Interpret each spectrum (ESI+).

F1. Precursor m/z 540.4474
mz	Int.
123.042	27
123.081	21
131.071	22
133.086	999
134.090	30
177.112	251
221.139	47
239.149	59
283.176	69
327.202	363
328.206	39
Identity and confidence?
Fragment formulas: 327.202 C14H31O8+, 283.176 C12H27O7+, 239.149 C10H23O6+. Tentatively CCCCCCCCCCCCCCOCCOCCOCCOCCOCCOCCOCCO or a related isomer (C28H58O8, [M+NH4]+). Class: Organooxygen compounds. Estimated probability 0.51. Observed at 495 s.
Possible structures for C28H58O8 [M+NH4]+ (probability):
- CCCCCCCCCCCCCCOCCOCCOCCOCCOCCOCCOCCO, p=51%
- CCCCCCCCCCCCC(C)OCCOCCOCCOCCOCCOCCOCCO (in silico), p=3%
- something else, p=46%

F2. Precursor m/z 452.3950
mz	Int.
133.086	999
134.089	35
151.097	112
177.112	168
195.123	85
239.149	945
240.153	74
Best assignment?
Fragments: 239.149 C10H23O6+, 151.097 C6H15O4+. C24H54NO6+; most likely C24H50O6 as [M+NH4]+. No structure assigned. Class: Organooxygen compounds. Estimated probability 0.75. Observed at 497 s.
Possible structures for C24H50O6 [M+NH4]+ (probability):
- CCCCCCCCCCCCCCOCCOCCOCCOCCOCCO, p=30%
- CCCCCCCCCCCCC(C)OCCOCCOCCOCCOCCO (in silico), p=5%
- something else, p=65%

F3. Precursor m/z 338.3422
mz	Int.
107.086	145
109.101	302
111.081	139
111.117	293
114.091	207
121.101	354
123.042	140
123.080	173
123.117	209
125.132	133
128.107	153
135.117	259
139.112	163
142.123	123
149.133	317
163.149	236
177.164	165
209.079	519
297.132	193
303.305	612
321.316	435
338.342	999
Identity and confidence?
Peaks explained: 321.316 C22H41O+, 303.305 C22H39+. C22H44NO+; most likely C22H43NO as [M+H]+. No structure assigned. Estimated probability 0.81. Observed at 509 s.

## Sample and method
Source: Pseudomonas sp. OV546
MS platform: Q Exactive
Study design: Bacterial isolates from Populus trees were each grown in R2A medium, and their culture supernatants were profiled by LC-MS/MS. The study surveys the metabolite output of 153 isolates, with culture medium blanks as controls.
Medium: R2A
Extract: methanol-water (1:1)
Material: culture supernatant
Strain: Pseudomonas sp. OV546
Method: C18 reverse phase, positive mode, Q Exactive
Dataset: Populus trees 153 microbial isolates
Keywords: Populus tree, Plant-microbiome
Accession: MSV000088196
